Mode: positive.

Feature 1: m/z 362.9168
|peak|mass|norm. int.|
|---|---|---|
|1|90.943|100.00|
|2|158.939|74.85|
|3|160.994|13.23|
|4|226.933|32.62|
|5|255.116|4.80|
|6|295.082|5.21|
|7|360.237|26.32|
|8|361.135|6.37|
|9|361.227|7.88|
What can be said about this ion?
Reads as inorganic or metal-containing ion. tR 711 s.

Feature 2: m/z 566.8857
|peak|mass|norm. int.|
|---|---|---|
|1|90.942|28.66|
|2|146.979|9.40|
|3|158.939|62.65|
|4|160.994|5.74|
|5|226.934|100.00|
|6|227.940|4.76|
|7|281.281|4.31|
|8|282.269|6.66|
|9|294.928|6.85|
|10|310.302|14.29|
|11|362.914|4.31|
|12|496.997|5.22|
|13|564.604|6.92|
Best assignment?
Reads as inorganic or metal-containing ion. tR 712 s.

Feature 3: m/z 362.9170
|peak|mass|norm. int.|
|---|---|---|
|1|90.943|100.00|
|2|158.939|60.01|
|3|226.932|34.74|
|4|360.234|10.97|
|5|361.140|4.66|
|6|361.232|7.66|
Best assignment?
Reads as inorganic or metal-containing ion. tR 715 s.

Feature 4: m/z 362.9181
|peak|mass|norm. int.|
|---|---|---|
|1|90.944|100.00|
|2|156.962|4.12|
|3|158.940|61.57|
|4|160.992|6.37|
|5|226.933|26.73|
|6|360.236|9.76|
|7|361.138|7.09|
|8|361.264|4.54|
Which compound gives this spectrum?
Reads as inorganic or metal-containing ion. tR 716 s.

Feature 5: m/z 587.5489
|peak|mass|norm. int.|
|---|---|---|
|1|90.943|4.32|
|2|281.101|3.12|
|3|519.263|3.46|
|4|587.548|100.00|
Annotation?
Reads as inorganic or metal-containing ion. This scan alone may not settle the call. tR 717 s.

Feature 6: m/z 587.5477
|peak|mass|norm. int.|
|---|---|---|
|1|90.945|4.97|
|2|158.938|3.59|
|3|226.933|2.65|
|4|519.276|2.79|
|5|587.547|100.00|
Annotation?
Reads as inorganic or metal-containing ion. tR 719 s.

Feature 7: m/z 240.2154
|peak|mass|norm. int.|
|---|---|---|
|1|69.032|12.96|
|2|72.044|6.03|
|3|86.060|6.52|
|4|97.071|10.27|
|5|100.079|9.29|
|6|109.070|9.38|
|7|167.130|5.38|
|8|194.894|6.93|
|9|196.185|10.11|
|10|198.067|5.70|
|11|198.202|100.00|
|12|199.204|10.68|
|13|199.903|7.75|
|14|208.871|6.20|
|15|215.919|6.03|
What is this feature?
Mass differences fit C2H2O to 198.202. tR 735 s.

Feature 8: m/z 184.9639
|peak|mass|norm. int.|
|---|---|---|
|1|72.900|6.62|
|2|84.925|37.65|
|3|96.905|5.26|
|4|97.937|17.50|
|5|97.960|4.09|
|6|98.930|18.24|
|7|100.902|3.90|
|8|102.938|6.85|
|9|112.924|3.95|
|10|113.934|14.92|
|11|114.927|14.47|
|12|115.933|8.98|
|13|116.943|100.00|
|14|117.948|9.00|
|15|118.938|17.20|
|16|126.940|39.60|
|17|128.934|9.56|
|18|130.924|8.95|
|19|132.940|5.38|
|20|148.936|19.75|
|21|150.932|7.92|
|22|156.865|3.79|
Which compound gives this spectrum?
Reads as inorganic or metal-containing ion. tR 740 s.

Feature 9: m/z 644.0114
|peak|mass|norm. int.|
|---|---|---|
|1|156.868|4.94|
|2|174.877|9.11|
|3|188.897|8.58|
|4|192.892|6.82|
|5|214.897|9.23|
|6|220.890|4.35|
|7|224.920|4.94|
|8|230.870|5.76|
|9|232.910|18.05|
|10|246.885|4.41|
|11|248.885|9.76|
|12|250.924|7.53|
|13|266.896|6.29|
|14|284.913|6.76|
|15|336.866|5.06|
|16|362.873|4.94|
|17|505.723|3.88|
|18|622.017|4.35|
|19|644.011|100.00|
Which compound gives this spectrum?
Reads as inorganic or metal-containing ion. This scan alone may not settle the call. tR 745 s.

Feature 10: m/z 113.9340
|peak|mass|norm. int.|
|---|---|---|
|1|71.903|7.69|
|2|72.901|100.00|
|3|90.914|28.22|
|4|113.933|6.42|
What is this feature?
Reads as inorganic or metal-containing ion. tR 747 s.

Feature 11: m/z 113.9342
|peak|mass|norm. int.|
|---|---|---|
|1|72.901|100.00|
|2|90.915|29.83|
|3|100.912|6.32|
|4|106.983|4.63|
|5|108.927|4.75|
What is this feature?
Reads as inorganic or metal-containing ion. tR 751 s.

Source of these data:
Mass spectrometer: maXis
Study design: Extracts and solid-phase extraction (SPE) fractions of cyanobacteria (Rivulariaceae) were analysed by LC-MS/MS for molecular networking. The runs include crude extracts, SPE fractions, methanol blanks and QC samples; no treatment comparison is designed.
Method: C18 reversed phase LC-MS/MS, maXis Q-TOF, ESI
Run type: blank
Title: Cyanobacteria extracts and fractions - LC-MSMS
